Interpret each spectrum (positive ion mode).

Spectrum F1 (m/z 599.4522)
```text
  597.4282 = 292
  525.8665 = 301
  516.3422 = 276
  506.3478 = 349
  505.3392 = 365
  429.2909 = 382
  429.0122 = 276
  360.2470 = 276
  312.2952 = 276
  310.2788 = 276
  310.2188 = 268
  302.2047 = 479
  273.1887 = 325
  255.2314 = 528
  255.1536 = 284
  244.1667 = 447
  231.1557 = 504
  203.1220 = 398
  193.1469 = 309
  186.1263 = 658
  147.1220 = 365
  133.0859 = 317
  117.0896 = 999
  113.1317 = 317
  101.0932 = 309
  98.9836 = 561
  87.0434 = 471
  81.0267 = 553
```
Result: By mass alone: 113.1317 C8H17+, 87.0434 C4H7O2+. No confident formula. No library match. Observed at 9.3 min.

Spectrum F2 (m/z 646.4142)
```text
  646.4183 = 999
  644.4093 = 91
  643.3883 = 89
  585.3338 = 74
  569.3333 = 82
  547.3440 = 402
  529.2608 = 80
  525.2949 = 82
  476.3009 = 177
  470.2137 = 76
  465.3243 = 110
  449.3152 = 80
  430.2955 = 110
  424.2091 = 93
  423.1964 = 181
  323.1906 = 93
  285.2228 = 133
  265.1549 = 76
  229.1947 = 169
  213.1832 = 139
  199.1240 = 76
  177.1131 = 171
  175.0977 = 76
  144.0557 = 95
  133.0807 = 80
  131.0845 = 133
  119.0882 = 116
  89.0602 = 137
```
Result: By mass alone: 131.0845 C10H11+, 89.0602 C4H9O2+. Often a marker: 89.0602 (polyethylene glycol unit); isomers are possible. No confident formula. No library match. Observed at 6.0 min.

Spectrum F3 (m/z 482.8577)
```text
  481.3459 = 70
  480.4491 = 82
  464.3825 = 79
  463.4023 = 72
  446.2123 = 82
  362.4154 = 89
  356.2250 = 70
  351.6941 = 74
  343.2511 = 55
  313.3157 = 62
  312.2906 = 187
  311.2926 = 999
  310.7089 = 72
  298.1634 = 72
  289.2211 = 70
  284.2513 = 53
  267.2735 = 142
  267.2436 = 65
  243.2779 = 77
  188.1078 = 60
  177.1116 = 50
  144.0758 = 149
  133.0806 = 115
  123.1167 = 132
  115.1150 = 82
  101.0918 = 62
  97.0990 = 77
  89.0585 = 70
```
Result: By mass alone: 144.0758 C5H10N3O2+, 123.1167 C9H15+, 89.0585 C4H9O2+. No confident formula. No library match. Observed at 8.0 min.

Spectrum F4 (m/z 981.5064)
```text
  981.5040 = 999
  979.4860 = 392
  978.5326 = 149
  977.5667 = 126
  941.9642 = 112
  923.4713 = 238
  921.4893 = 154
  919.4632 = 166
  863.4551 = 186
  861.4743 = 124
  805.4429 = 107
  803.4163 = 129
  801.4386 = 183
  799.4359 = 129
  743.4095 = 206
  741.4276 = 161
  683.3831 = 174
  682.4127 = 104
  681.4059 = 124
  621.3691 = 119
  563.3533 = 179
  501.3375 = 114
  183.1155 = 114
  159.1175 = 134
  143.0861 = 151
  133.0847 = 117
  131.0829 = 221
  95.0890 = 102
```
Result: Best ion formula, uncertain: C48H78NaO19+. This scan alone may not settle the call. Confidence 0.69. Observed at 6.6 min.
Peaks: 143.0861 = C11H11+ | 159.1175 = C12H15+ | 183.1155 = C14H15+ | 621.3691 = C27H57O15+ | 801.4386 = C42H66NaO13+ | 803.4163 = C41H64NaO14+ | 981.5040 = C48H78NaO19+ precursor
Chance of each structure for C48H78O19 [M+Na]+: Mabioside A, CC(C)=CCC1OC(=O)C2C3CCC4C5(C)CCC(OC6OC(COC7OC(C)C(O)C(O)C7O)C(O)C(O)C6O)C(C)(C)C5CCC4(C)C3(C)C(OC3OC(CO)C(O)C(O)C3O)OC12C (0.10) | other (0.90)

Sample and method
Organism or sample type: Homo sapiens
Acquired on: maXis
Study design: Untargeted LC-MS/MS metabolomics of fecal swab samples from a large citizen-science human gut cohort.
Clinical group: unhealthy (not otherwise specified)
Material: feces
Extract: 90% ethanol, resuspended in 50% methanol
Data set: AmericanGut3K dataset
